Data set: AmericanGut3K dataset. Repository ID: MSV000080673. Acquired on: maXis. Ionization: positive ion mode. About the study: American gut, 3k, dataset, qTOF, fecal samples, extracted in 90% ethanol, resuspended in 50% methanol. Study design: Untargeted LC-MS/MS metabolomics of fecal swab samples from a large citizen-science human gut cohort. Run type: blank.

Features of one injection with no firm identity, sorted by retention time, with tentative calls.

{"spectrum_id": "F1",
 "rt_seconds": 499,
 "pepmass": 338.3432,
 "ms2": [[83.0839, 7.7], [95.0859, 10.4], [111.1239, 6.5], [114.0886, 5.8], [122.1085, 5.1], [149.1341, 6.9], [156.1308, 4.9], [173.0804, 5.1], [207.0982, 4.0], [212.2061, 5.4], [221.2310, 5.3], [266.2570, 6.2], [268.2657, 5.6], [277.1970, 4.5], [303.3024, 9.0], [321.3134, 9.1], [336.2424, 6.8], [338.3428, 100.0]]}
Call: The ion is C22H44NO+. A better scan would help confirm this.

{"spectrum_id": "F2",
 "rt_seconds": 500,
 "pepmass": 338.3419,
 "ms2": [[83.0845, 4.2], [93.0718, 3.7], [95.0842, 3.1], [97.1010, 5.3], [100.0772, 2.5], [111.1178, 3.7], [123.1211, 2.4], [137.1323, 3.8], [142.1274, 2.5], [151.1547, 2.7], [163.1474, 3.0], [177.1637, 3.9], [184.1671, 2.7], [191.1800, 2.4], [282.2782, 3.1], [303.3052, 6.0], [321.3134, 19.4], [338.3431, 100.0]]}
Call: Probably FA 22:1 amide, C22H43NO, as [M+H]+. (p = 0.89).
Fragment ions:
83.0845 C6H11+
97.1010 C7H13+
137.1323 C10H17+
163.1474 C12H19+ loss of C10H25NO
177.1637 C13H21+ loss of C9H23NO
282.2782 C18H36NO+ loss of C4H8
303.3052 C22H39+ loss of H2O + NH3
321.3134 C22H41O+ loss of NH3
338.3431 C22H44NO+ precursor

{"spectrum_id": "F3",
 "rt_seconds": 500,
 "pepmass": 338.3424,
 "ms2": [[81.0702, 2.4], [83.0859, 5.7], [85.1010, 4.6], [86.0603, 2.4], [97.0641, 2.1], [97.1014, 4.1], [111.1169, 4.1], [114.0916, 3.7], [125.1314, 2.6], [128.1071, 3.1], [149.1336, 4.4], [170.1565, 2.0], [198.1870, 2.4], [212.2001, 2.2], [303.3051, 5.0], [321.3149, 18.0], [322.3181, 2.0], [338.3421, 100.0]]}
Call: Tentatively the lipid FA 22:1 amide (C22H43NO, [M+H]+). (p = 0.51).
Fragment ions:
81.0702 C6H9+
83.0859 C6H11+
85.1010 C6H13+
86.0603 C4H8NO+
97.0641 C6H9O+
97.1014 C7H13+
111.1169 C8H15+
114.0916 C6H12NO+
125.1314 C9H17+
128.1071 C7H14NO+
212.2001 C13H26NO+ loss of C9H18
303.3051 C22H39+ loss of H2O + NH3
321.3149 C22H41O+ loss of NH3
338.3421 C22H44NO+ precursor

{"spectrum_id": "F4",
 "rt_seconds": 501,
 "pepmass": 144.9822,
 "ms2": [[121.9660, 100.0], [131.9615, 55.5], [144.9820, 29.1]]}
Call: Likely inorganic or metal-containing ion. (p = 0.80)

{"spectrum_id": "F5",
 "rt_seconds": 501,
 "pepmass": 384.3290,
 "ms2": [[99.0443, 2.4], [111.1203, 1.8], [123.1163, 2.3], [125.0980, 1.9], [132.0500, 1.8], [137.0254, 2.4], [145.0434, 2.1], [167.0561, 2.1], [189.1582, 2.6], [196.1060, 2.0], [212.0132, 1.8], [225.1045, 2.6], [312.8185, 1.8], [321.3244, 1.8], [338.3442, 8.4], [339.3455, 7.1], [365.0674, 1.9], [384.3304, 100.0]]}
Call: Not annotated.

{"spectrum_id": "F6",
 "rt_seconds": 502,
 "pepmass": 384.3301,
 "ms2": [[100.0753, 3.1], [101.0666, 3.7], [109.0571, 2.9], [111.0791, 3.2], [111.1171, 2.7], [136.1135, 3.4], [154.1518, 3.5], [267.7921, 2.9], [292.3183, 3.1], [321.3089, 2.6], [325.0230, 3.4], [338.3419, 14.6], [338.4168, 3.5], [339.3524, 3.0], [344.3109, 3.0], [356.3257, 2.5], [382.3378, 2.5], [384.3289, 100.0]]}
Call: Unassigned.

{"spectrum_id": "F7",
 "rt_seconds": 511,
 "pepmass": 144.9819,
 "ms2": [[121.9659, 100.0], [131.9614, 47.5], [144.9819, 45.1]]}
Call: Likely inorganic or metal-containing ion. (p = 0.80)

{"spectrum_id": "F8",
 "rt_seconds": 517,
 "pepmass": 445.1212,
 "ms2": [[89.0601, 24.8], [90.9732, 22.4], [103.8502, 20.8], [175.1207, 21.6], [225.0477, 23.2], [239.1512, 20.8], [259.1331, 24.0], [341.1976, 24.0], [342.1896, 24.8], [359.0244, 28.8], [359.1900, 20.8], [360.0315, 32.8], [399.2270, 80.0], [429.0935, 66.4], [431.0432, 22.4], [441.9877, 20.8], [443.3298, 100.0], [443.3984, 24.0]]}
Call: Tentative composition C20H26KN2O5S+. A better scan would help confirm this.

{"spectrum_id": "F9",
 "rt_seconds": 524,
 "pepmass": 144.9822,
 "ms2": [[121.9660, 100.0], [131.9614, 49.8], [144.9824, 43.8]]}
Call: Likely inorganic or metal-containing ion. (p = 0.80)

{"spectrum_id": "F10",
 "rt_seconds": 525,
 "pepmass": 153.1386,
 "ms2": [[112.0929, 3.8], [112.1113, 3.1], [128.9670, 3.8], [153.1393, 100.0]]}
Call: Tentative composition C9H17N2+.

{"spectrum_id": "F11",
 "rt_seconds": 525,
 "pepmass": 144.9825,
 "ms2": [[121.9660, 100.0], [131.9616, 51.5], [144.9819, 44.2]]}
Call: Likely inorganic or metal-containing ion. (p = 0.80)

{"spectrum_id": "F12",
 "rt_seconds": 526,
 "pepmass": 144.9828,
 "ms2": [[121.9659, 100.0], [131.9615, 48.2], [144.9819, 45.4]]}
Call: Likely inorganic or metal-containing ion. (p = 0.80)

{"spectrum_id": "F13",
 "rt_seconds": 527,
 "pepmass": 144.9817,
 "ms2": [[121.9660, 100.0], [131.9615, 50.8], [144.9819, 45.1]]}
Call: Likely inorganic or metal-containing ion. (p = 0.80)

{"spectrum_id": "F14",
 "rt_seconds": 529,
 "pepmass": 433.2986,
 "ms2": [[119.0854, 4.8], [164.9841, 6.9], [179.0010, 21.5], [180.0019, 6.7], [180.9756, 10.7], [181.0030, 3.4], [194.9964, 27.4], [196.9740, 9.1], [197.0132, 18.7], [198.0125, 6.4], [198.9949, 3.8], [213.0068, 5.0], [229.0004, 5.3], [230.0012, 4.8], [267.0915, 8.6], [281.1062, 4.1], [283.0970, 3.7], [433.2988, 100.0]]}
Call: Unassigned.

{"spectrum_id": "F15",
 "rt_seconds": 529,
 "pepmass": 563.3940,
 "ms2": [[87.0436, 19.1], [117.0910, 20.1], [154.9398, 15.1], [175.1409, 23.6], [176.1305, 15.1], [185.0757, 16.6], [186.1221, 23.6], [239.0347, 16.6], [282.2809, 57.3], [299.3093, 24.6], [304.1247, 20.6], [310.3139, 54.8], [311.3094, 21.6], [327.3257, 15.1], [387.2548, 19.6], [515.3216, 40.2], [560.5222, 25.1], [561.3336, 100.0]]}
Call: Tentative composition C33H55O7+. A better scan would help confirm this. Some main peaks are unassigned, so the spectrum may be mixed.
